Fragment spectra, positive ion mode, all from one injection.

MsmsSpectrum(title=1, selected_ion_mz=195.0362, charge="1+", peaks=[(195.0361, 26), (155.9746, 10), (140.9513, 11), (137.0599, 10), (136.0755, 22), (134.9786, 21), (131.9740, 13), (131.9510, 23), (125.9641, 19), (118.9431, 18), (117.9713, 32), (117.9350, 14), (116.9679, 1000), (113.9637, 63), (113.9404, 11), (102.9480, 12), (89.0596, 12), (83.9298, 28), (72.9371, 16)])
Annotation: Likely inorganic or metal-containing ion. Estimated probability 0.80. Retention 265 s. CE 40.

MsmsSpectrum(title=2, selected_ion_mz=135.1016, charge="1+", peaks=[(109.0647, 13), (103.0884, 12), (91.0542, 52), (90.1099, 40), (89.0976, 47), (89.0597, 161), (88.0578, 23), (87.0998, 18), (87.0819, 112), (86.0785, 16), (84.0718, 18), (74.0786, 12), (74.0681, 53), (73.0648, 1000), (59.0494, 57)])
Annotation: Tentative composition C6H15O3+. Another ion of the same compound would help confirm this. Estimated probability 0.85. Retention 263 s. CE 40.
Assigned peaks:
  m/z 89.0597 C4H9O2+ loss of C2H6O
  m/z 73.0648 C4H9O+ loss of C2H6O2
  m/z 59.0494 C3H7O+ loss of C3H8O2

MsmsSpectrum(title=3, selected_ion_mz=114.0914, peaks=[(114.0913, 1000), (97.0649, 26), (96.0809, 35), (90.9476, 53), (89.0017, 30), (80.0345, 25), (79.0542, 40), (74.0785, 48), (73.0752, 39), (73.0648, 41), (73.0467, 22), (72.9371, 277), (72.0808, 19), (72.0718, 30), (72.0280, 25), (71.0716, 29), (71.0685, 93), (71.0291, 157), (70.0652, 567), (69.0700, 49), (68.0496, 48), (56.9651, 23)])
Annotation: Tentative composition C6H12NO+. A better scan would help confirm this. Estimated probability 0.85. The spectrum may be mixed. Retention 262 s. CE 40.
Assigned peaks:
  m/z 114.0913 C6H12NO+ precursor
  m/z 97.0649 C6H9O+ loss of NH3
  m/z 96.0809 C6H10N+ loss of H2O
  m/z 79.0542 C6H7+ loss of H2O + NH3
  m/z 73.0648 C4H9O+ loss of C2H3N
  m/z 70.0652 C4H8N+ loss of C2H4O
  m/z 69.0700 C5H9+ loss of CH3NO
  m/z 68.0496 C4H6N+ loss of C2H6O

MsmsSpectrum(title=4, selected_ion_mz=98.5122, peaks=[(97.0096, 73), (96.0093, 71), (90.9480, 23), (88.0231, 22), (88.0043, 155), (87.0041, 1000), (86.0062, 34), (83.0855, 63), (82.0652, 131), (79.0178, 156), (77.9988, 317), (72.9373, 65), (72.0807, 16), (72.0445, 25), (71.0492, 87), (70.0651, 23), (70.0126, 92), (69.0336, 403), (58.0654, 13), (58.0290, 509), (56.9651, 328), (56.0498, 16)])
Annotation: Unknown. Retention 266 s. CE 40.

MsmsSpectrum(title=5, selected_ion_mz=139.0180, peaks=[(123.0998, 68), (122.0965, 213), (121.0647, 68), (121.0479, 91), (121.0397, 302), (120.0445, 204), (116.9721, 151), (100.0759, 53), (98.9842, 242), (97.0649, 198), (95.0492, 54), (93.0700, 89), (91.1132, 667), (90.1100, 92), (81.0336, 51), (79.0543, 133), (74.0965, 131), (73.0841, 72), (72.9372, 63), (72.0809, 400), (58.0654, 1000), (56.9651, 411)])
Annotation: No confident match or formula. The spectrum may be mixed. Retention 267 s. CE 40.

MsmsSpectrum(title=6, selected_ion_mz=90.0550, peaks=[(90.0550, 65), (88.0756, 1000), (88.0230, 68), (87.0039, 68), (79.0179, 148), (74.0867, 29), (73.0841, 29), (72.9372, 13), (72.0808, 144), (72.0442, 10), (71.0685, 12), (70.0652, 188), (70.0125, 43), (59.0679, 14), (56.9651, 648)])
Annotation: Unassigned. The spectrum may be mixed. Retention 264 s. CE 40.

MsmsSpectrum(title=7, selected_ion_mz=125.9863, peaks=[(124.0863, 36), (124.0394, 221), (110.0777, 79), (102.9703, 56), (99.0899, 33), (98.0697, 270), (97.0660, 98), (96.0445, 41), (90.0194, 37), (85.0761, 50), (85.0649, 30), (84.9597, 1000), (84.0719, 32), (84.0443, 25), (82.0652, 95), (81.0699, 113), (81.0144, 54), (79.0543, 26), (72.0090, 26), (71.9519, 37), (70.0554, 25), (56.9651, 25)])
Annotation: Unknown. Retention 263 s. CE 40.

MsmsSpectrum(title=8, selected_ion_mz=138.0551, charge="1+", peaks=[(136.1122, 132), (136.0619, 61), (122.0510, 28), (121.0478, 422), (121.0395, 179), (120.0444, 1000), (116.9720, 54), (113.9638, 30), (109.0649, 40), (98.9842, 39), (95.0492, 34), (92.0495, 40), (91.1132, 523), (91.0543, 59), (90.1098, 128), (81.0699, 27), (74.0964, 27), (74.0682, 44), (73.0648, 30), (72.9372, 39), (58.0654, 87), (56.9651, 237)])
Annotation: Precursor loses H2O to 120.0444. Low-mass fragments fit 91.0543 C7H7+, 58.0654 C3H8N+. Retention 263 s. CE 40.

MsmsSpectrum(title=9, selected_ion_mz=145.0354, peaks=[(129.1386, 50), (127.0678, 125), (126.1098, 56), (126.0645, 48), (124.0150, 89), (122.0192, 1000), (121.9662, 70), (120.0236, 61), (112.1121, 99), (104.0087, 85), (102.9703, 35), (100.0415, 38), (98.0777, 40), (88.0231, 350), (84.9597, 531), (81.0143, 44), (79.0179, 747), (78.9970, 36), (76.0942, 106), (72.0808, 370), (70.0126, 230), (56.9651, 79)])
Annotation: Low-mass fragments fit 79.0179 C5H3O+. Retention 266 s. CE 40.

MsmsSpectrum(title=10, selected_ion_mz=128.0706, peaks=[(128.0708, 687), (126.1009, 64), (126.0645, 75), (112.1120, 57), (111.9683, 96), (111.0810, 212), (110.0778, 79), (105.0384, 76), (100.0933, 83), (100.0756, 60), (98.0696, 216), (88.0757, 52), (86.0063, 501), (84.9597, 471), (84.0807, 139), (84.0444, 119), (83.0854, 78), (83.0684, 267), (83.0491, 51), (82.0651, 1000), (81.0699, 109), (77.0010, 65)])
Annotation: Precursor loses CH2O2 to 82.0651. Low-mass fragments fit 100.0756 C5H10NO+, 88.0757 C4H10NO+, 84.0807 C5H10N+, 84.0444 C4H6NO+, 83.0491 C5H7O+, 82.0651 C5H8N+, 81.0699 C6H9+. The spectrum may be mixed. Retention 264 s. CE 40.

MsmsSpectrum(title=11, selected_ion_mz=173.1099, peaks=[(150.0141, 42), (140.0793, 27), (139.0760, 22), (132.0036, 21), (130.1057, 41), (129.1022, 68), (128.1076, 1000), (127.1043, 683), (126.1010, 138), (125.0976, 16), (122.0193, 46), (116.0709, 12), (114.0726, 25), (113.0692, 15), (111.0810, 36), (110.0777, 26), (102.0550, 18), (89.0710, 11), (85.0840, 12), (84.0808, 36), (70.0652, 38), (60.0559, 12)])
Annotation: Precursor loses CH2O2 to 127.1043. The spectrum may be mixed. Retention 261 s. CE 40.

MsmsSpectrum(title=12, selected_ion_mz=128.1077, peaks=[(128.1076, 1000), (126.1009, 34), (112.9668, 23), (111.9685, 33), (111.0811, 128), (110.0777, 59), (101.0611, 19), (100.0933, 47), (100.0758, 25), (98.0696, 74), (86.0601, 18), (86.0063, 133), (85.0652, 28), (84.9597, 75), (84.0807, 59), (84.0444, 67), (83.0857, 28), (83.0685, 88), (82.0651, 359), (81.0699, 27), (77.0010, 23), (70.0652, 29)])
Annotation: Precursor loses NH3 to 111.0811, C2H6O to 82.0651. Low-mass fragments fit 100.0758 C5H10NO+, 86.0601 C4H8NO+, 85.0652 C5H9O+, 84.0807 C5H10N+, 84.0444 C4H6NO+, 83.0857 C6H11+, 82.0651 C5H8N+, 81.0699 C6H9+, 70.0652 C4H8N+. Commonly read as 84.0807 (lysine or pipecolate immonium), 84.0444 (glutamate or glutamine fragment), though other structures fit. Retention 259 s. CE 40.

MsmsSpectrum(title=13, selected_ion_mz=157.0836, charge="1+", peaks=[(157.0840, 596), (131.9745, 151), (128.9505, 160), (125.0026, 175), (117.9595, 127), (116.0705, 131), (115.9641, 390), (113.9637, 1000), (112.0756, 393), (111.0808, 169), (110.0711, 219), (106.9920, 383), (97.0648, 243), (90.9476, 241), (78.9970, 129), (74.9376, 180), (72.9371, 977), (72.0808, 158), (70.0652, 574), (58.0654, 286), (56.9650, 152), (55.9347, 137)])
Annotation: Low-mass fragments fit 116.0705 C5H10NO2+, 112.0756 C6H10NO+, 110.0711 C5H8N3+. Commonly read as 110.0711 (histidine immonium), though other structures fit. Retention 265 s. CE 40.

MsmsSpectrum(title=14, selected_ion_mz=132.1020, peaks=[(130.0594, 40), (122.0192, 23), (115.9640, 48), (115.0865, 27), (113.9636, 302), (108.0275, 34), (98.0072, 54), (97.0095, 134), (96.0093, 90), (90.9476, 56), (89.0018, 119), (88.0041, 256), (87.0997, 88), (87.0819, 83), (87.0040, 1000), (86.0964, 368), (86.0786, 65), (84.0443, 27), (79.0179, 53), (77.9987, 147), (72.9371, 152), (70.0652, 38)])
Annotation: Precursor loses CH2O2 to 86.0964. Low-mass fragments fit 86.0964 C5H12N+. Commonly read as 86.0964 (leucine or isoleucine immonium), though other structures fit. The spectrum may be mixed. Retention 264 s. CE 40.

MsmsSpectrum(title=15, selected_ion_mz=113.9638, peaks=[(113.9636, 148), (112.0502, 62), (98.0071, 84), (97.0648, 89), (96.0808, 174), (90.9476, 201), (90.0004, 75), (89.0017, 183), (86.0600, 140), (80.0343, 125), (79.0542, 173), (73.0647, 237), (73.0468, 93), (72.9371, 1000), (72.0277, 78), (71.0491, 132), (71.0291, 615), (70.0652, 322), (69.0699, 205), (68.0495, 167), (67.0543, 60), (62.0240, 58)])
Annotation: Unassigned. The spectrum may be mixed. Retention 264 s. CE 40.

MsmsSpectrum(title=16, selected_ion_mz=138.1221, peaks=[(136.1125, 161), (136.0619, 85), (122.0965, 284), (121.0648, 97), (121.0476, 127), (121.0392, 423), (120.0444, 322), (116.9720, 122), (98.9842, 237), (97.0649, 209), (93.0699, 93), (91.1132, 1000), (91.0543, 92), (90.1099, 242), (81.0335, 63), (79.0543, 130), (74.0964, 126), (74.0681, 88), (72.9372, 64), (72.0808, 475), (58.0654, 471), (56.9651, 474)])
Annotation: Not annotated. Retention 267 s. CE 40.

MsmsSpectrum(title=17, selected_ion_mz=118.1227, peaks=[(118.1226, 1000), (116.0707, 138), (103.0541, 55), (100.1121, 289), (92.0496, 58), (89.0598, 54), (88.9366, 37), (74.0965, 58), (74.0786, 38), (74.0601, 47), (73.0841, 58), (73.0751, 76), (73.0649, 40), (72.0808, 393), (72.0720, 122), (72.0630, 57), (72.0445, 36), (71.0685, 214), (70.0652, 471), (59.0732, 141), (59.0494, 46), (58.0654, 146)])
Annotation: [M+H]+ of C6H15NO; probably N,N-Diethylethanolamine, CCN(CC)CCO or a near isomer. Estimated probability 0.74. The spectrum may be mixed. Retention 266 s. CE 40.
Assigned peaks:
  m/z 118.1226 C6H16NO+ precursor
  m/z 100.1121 C6H14N+ loss of H2O
  m/z 74.0965 C4H12N+ loss of C2H4O
  m/z 74.0601 C3H8NO+ loss of C3H8
  m/z 73.0649 C4H9O+ loss of C2H7N
  m/z 72.0808 C4H10N+ loss of C2H6O
  m/z 70.0652 C4H8N+ loss of C2H8O
  m/z 59.0494 C3H7O+ loss of C3H9N
  m/z 58.0654 C3H8N+ loss of C3H8O
Chance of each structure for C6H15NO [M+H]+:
  N,N-Diethylethanolamine, CCN(CC)CCO (42%)
  other (58%)

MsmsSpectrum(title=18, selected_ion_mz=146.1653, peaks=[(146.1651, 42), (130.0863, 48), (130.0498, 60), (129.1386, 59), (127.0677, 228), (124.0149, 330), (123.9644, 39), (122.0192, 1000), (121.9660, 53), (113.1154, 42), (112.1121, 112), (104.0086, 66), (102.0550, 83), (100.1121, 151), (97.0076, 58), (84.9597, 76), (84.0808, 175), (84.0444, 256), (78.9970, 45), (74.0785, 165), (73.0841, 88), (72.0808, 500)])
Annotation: Low-mass fragments fit 129.1386 C7H17N2+, 100.1121 C6H14N+, 72.0808 C4H10N+. Retention 261 s. CE 40.

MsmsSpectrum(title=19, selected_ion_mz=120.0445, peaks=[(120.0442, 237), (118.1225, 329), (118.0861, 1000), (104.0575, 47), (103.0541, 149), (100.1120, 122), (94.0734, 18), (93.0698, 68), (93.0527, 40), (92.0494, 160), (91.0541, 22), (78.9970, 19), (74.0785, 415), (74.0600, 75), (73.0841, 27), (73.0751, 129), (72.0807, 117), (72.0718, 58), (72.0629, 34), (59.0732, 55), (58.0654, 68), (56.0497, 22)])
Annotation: Low-mass fragments fit 92.0494 C6H6N+, 58.0654 C3H8N+. The spectrum may be mixed. Retention 264 s. CE 40.

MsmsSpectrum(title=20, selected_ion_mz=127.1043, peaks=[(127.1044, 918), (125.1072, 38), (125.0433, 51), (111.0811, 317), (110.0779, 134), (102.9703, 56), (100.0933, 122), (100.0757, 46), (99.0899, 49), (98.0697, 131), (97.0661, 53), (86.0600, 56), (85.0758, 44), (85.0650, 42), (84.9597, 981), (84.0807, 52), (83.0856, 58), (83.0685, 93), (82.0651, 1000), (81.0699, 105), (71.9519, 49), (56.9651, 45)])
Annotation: Precursor loses NH3 to 110.0779, HCN to 100.0933. Retention 260 s. CE 40.

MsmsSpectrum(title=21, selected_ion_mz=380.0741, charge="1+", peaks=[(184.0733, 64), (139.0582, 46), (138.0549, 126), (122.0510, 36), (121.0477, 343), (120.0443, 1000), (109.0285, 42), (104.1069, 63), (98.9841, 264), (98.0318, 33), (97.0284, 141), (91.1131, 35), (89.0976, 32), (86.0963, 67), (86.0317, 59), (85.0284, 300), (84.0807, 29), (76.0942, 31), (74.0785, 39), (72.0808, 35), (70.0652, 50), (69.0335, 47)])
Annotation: Low-mass fragments fit 138.0549 C7H8NO2+, 104.1069 C5H14NO+, 97.0284 C5H5O2+, 86.0963 C5H12N+, 85.0284 C4H5O2+. Retention 264 s. CE 40.

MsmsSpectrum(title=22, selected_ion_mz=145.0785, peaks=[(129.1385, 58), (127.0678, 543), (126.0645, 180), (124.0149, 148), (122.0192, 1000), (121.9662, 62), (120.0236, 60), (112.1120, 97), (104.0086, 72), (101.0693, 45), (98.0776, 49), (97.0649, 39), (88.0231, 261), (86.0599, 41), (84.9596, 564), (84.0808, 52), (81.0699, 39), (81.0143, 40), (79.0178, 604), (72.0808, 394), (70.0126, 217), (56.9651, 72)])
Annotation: Precursor loses H2O to 127.0678. Low-mass fragments fit 84.0808 C5H10N+, 72.0808 C4H10N+. The spectrum may be mixed. Retention 264 s. CE 40.

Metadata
Species: Caenorhabditis elegans
Run details: treatment: heat shock; method: positive mode; extract: Unfractionated
Data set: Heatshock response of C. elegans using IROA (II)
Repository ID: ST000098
